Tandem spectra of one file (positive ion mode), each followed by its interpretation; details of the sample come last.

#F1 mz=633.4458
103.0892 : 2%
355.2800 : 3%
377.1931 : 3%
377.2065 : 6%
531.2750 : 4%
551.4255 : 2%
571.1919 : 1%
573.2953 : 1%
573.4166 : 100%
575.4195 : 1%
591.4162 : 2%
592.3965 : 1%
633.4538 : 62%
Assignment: Ion formula probably C36H66KO6+. Another ion of the same compound would help confirm this. Much of the strong signal is not assigned to this ion. RT 133 s.

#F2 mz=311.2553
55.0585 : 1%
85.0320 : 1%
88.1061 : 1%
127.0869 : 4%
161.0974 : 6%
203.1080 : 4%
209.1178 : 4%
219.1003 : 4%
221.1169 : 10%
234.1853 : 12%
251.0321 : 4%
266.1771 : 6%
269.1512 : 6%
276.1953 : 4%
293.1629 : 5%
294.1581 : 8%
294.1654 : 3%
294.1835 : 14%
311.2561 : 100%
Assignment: The ion is C17H36NaO3+. Another ion of the same compound would help confirm this. RT 140 s.

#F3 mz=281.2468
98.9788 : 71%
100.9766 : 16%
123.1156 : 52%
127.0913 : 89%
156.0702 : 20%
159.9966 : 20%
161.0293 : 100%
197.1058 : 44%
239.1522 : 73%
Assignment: Ion formula probably C18H33O2+. A better scan would help confirm this. RT 141 s.

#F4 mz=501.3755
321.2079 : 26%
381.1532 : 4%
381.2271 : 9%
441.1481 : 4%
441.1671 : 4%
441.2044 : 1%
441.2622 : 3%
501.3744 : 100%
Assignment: The ion is C26H54NaO7+. Another ion of the same compound would help confirm this. RT 147 s.

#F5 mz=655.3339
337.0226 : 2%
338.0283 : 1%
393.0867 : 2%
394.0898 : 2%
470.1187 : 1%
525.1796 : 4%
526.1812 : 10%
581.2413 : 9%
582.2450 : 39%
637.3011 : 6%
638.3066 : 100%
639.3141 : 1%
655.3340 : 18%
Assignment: Ion formula probably C33H54NO8P2+. What was isolated is the M+1 isotope of that ion. RT 150 s.

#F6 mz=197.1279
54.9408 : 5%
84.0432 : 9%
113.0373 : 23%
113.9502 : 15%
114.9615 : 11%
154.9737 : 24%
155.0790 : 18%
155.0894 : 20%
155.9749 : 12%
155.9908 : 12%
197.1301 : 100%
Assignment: Ion formula probably C10H17N2O2+. The call may need more than this one scan. RT 176 s.

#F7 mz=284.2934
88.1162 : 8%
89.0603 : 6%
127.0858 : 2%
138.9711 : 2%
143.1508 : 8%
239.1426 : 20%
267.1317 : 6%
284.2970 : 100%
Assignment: Ion formula probably C18H38NO+. RT 178 s.

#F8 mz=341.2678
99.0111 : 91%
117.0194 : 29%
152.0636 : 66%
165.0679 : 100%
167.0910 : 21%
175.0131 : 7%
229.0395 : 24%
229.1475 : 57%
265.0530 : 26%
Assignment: Likely formula C20H36O4 ([M+H]+, ion C20H37O4+). RT 203 s.

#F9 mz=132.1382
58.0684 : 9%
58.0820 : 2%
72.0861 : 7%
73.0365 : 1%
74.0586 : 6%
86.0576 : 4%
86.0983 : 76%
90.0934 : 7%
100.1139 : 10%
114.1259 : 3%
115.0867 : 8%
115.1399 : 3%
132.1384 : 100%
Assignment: The ion is C7H18NO+. A better scan would help confirm this. RT 208 s.

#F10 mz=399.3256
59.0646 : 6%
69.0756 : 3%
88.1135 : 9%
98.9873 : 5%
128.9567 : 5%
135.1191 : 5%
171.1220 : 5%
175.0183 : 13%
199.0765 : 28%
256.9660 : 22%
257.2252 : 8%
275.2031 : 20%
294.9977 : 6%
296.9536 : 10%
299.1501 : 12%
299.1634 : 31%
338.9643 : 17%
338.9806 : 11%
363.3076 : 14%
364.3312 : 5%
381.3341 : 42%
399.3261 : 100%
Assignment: Neutral losses: 2 H2O to 363.3076. RT 211 s.

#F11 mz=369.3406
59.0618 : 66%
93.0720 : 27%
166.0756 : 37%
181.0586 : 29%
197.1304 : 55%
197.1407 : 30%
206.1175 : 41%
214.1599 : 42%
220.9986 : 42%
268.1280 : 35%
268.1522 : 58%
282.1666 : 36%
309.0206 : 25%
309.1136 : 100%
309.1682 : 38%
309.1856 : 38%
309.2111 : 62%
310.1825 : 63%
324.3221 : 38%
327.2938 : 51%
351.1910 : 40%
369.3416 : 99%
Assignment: Neutral losses: C3H6 to 327.2938, CH3NO to 324.3221. RT 240 s.

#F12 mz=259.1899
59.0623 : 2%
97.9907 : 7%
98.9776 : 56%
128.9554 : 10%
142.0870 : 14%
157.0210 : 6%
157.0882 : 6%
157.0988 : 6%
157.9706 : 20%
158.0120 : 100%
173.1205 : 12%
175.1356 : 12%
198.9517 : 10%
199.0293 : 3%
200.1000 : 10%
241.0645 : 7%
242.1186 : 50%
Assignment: Ion formula probably C14H27O4+. Possibly formed in the source. Much of the strong signal is not assigned to this ion. RT 247 s.

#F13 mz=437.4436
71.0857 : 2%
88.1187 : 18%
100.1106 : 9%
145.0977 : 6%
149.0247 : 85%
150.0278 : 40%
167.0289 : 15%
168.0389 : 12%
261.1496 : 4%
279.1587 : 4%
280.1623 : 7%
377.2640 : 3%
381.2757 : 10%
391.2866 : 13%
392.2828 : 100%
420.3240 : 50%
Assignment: Ion formula probably C28H57N2O+. A better scan would help confirm this. RT 268 s.

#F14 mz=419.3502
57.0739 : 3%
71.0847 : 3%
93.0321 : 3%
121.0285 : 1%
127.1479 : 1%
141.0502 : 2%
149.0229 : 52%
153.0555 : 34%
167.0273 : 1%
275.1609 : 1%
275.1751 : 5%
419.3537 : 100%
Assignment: Ion formula probably C27H47O3+. Possibly formed in the source. RT 302 s.

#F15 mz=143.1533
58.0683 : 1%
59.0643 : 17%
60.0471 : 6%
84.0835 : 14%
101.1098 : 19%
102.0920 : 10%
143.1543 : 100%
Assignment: Ion formula probably C8H19N2+. A better scan would help confirm this. RT 321 s.

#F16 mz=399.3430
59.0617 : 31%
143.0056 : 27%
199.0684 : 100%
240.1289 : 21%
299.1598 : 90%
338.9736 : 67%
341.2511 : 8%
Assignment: Ion formula probably C28H45O+. What was isolated is the M+2 isotope of that ion. RT 321 s.

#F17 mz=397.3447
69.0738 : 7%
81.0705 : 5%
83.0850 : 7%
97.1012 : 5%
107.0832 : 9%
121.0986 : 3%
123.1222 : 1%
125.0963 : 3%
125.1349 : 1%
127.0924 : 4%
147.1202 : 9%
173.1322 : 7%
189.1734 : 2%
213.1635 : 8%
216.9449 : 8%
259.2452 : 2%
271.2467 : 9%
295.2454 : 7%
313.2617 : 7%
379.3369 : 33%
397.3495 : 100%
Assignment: Likely formula C28H44O ([M+H]+, ion C28H45O+). RT 326 s.
Possible structures for C28H44O [M+H]+ (probability): ergosta-5,7,24(28)-trien-3beta-ol, C=C(CCC(C)C1CCC2C3=CC=C4CC(O)CCC4(C)C3CCC21C)C(C)C (0.17); Vitamin D2, C=C1CCC(O)CC1=CC=C1CCCC2(C)C1CCC2C(C)C=CC(C)C(C)C (0.13); CC(C)=C(C)CCC(C)C1CCC2C3=CC=C4CC(O)CCC4(C)C3CCC21C (0.10); C=C1CCC(O)CC1=CC=C1CCCC2(C)C1CCC2C(C)CCC(=C)C(C)C (0.09); C=C(C)C(C)CCC(C)C1CCC2C3=CC=C4CC(O)CCC4(C)C3CCC21C (0.08); something else (0.43)
Fragment ions: 397.3495 = C28H45O+ precursor; 379.3369 = C28H43+ loss of H2O; 213.1635 = C16H21+; 173.1322 = C13H17+; 125.0963 = C8H13O+; 97.1012 = C7H13+; 83.0850 = C6H11+; 81.0705 = C6H9+

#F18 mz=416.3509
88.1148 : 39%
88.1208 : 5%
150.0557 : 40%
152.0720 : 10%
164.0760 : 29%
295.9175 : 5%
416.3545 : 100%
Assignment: Ion formula probably C27H46NO2+. RT 326 s.

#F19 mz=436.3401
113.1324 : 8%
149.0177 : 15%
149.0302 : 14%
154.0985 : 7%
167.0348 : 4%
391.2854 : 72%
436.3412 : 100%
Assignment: Likely formula C26H42O4 ([M+NH4]+, ion C26H46NO4+). Likely class: Benzene and substituted derivatives. A better scan would help confirm this. RT 327 s.
Fragment ions: 436.3412 = C26H46NO4+ precursor; 391.2854 = C24H39O4+ loss of C2H7N; 167.0348 = C8H7O4+; 113.1324 = C8H17+

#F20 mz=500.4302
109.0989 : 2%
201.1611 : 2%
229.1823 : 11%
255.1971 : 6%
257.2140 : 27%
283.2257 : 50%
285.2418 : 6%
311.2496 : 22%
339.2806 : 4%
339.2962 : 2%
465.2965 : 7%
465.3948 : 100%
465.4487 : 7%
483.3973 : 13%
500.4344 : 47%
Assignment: The ion is C29H58NO5+. Likely class: Glycerolipids. A better scan would help confirm this. RT 327 s.
Fragment ions: 500.4344 = C29H58NO5+ precursor; 465.3948 = C29H53O4+ loss of H2O + NH3; 285.2418 = C17H33O3+; 283.2257 = C17H31O3+; 257.2140 = C18H27N+•; 255.1971 = C15H27O3+; 229.1823 = C16H23N+•

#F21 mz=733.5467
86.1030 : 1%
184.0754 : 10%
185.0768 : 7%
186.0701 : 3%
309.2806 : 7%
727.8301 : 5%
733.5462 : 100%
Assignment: Ion formula probably C39H78N2O8P+. RT 328 s.
Fragment ions: 733.5462 = C39H78N2O8P+ precursor; 309.2806 = C20H37O2+; 184.0754 = C12H10NO+

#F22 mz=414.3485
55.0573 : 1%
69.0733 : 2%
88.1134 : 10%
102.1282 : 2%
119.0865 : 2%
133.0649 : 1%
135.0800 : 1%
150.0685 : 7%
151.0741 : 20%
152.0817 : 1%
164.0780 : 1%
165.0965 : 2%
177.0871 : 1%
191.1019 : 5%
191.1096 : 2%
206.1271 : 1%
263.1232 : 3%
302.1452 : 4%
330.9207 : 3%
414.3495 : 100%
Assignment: Low-mass fragments fit 152.0817 C7H10N3O+, 119.0865 C9H11+, 102.1282 C6H16N+, 88.1134 C5H14N+. RT 334 s.

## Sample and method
Species: Homo sapiens
This injection: method: positive ion mode; dose: 1 uM; material: white adipose tissue; time: 7 days
Study: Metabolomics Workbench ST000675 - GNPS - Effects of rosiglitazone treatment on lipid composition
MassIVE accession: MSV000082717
